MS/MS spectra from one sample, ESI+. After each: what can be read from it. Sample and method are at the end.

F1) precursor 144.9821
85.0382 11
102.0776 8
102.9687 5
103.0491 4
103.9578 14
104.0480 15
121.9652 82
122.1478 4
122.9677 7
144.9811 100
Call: Reads as inorganic or metal-containing ion. (p = 0.80). Retention 9.3 min.

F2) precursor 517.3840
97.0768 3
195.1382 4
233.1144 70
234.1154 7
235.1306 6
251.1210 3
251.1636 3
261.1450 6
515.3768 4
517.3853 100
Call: Tentative composition C32H53O5+. A better scan would help confirm this. Retention 8.6 min.

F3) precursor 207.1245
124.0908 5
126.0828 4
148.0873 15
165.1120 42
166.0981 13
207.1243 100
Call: The ion is C10H15N4O+. A better scan would help confirm this. Retention 8.7 min.

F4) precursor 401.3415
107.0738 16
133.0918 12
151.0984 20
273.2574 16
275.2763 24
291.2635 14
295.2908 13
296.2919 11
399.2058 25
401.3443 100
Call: Tentative composition C27H45O2+. Much of the strong signal is not assigned to this ion. Retention 8.4 min.

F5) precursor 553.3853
95.0539 5
223.1317 5
237.1498 7 C14H21O3+
262.2586 9
263.2001 5 C17H27O2+
283.2953 5
313.1787 35 C15H30NaO3S+
550.6268 14
551.6429 6
553.3882 100 C30H58NaO5S+ (precursor)
Call: [M+Na]+ of C30H58O5S; a weak lead is CCCCCCCCCCCCOC(=O)CCSCCC(=O)OCCCCCCC(O)CCCCC or something close to it. Another ion of the same compound would help confirm this. (p = 0.66). Retention 8.9 min.

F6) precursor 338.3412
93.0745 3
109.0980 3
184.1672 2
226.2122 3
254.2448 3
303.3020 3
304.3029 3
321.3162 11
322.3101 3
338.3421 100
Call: Likely formula C22H43NO ([M+H]+, ion C22H44NO+). Retention 8.3 min.

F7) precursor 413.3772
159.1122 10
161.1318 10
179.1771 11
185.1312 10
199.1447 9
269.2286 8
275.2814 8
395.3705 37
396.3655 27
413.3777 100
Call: The ion is C29H49O+. Retention 8.3 min.

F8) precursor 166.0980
83.0616 1
122.0802 2
124.0869 16 C6H10N3+
125.0753 3
147.1147 1
148.0515 1
148.0739 2
151.0083 3
166.0975 100 C8H12N3O+ (precursor)
Call: Likely formula C8H11N3O ([M+H]+, ion C8H12N3O+). A better scan would help confirm this. (p = 0.87). Retention 9.5 min.

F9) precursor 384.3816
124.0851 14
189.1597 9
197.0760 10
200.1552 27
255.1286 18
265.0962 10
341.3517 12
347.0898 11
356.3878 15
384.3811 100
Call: Tentative composition C24H50NO2+. A better scan would help confirm this. Retention 8.8 min.

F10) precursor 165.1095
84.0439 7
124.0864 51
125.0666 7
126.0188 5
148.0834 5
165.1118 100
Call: Mass differences fit NH3 to 148.0834. Retention 9.3 min.

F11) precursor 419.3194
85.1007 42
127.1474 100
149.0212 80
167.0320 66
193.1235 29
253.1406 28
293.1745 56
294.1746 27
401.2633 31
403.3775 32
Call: By mass alone: 127.1474 C9H19+, 85.1007 C6H13+. Retention 8.5 min.

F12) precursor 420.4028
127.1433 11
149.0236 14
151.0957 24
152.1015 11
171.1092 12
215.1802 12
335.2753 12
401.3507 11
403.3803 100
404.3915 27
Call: Tentative composition C24H54NO4+. A better scan would help confirm this. Retention 8.4 min.

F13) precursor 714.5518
233.2244 8 C17H29+
250.2495 12
262.2516 100 C18H32N+
263.2541 19
280.2622 10 C18H34NO+
516.4805 15 C34H62NO2+
534.4846 32 C34H64NO3+
535.4875 9
696.5469 43
697.5369 20
Call: Tentatively the lipid HexCer 34:2;O3 (C40H75NO9, [M+H]+). (p = 0.51). Retention 8.3 min.

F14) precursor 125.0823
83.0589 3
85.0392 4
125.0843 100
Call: Tentative composition C5H9N4+. A better scan would help confirm this. Retention 9.0 min.

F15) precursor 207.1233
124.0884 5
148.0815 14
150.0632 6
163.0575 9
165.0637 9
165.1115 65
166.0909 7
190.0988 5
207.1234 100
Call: The ion is C10H15N4O+. A better scan would help confirm this. Retention 9.1 min.

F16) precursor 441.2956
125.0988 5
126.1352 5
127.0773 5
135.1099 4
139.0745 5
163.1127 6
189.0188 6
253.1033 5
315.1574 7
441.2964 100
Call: Tentative composition C26H42NaO4+. A better scan would help confirm this. Retention 8.5 min.

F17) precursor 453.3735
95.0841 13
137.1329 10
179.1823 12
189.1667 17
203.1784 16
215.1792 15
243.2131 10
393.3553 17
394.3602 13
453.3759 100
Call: The ion is C31H49O2+. Retention 8.8 min.

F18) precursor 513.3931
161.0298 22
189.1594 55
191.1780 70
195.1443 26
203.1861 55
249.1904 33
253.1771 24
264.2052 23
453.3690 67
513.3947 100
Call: The ion is C33H53O4+. A better scan would help confirm this. Much of the strong signal is not assigned to this ion. Retention 8.8 min.

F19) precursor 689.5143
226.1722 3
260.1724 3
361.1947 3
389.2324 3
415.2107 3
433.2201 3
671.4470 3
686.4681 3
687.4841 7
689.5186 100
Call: Tentative composition C36H74NaO10+. Another ion of the same compound would help confirm this. Retention 8.3 min.

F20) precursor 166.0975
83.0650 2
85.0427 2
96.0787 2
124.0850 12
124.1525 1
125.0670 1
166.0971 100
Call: Tentative composition C8H12N3O+. A better scan would help confirm this. Retention 8.7 min.

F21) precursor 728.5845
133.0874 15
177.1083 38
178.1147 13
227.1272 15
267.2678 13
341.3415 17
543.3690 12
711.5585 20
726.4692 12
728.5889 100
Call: Tentative composition C38H82NO11+. A better scan would help confirm this. Retention 8.3 min.

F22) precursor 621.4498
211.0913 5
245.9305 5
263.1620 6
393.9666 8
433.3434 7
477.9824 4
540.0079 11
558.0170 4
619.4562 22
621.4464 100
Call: Tentative composition C38H62NaO5+. Another ion of the same compound would help confirm this. Retention 8.9 min.

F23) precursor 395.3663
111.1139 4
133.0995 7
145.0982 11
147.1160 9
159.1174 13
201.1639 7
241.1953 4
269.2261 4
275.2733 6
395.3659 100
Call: Tentative composition C29H47+. Retention 8.3 min.

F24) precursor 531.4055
105.0003 54 C3H5O2S+
111.1174 9 C8H15+
123.0091 15
167.1786 5 C12H23+
273.1885 19 C15H29O2S+
291.2016 11
345.2097 22 C18H33O4S+
346.2111 10
347.2054 5
531.4082 100 C30H59O5S+ (precursor)
Call: Likely CCCCCCCCCCCCOC(=O)CCSCCC(=O)OCCCCCCC(O)CCCCC or a close isomer (C30H58O5S, [M+H]+). (p = 0.75). Retention 8.9 min.
Ranked candidates for C30H58O5S [M+H]+: CCCCCCCCCCCCOC(=O)CCSCCC(=O)OCCCCCCC(O)CCCCC 0.32; Didodecyl 3,3'-sulphinylbispropionate, CCCCCCCCCCCCOC(=O)CC[S+]([O-])CCC(=O)OCCCCCCCCCCCC 0.15; CCCCCCCCCCCCOC(=O)CCSCC(O)C(=O)OCCCCCCCCCCCC 0.03; none of these 0.50

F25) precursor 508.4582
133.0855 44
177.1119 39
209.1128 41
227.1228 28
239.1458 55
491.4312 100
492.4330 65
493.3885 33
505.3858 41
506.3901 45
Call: Tentative composition C28H62NO6+. Much of the strong signal is not assigned to this ion. Retention 8.4 min.

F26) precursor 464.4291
89.0575 12
117.0910 11 C6H13O2+
123.0762 9
195.1221 15 C8H19O5+
423.3213 12
424.3378 10
427.3927 14
447.4050 100 C26H55O5+
448.4086 32
462.3607 12
Call: Likely formula C26H54O5 ([M+NH4]+, ion C26H58NO5+). (p = 0.75). Retention 8.4 min.
Ranked candidates for C26H54O5 [M+NH4]+: 2-[2-[2-(2-octadecoxyethoxy)ethoxy]ethoxy]ethanol, CCCCCCCCCCCCCCCCCCOCCOCCOCCOCCO 0.38; none of these 0.62

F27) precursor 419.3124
95.0843 19 C7H11+
99.0484 19
113.1364 25
127.1468 100 C9H19+
128.1550 33
149.0218 36
167.0324 46
187.1493 18 C14H19+
293.1766 83 C17H25O4+
419.3163 20 C26H43O4+ (precursor)
Call: [M+H]+ of C26H42O4; a weak lead is Diisononyl phthalate, CC(C)CCCCCCOC(=O)c1ccccc1C(=O)OCCCCCCC(C)C or something close to it. Class: Benzene and substituted derivatives. A better scan would help confirm this. (p = 0.58). Retention 8.5 min.
Ranked candidates for C26H42O4 [M+H]+: Diisononyl phthalate, CC(C)CCCCCCOC(=O)c1ccccc1C(=O)OCCCCCCC(C)C 0.39; Bis(3,5,5-trimethylhexyl) phthalate, CC(CCOC(=O)c1ccccc1C(=O)OCCC(C)CC(C)(C)C)CC(C)(C)C 0.06; Di(2,6-dimethyl-4-heptyl) phthalate, CC(C)CC(CC(C)C)OC(=O)c1ccccc1C(=O)OC(CC(C)C)CC(C)C 0.03; bis(4,6-dimethylheptyl) benzene-1,2-dicarboxylate, CC(C)CC(C)CCCOC(=O)c1ccccc1C(=O)OCCCC(C)CC(C)C 0.03; none of these 0.49

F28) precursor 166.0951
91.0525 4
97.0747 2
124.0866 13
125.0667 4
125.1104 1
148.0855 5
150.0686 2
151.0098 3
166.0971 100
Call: Ranked ion formulas (unconfirmed): C6H13N3NaO+ (score 0.09, explains 61%). Mass differences fit H2O to 148.0855. Retention 8.7 min.

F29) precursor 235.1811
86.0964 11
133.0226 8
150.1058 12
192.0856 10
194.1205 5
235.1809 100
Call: Tentative composition C14H23N2O+. Retention 9.2 min.

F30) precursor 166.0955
83.0620 7
124.0871 28 C6H10N3+
166.0956 100 C6H13N3NaO+ (precursor)
Call: Tentative composition C6H13N3NaO+. (p = 0.69). Retention 8.3 min.

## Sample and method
Sample origin: Homo sapiens
MS platform: maXis
Study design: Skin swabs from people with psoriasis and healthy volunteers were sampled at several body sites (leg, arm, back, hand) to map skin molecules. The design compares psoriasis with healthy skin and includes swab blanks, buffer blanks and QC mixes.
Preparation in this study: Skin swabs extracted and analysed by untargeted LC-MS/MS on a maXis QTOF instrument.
Sample metadata: material: skin swab; clinical group: healthy
Dataset: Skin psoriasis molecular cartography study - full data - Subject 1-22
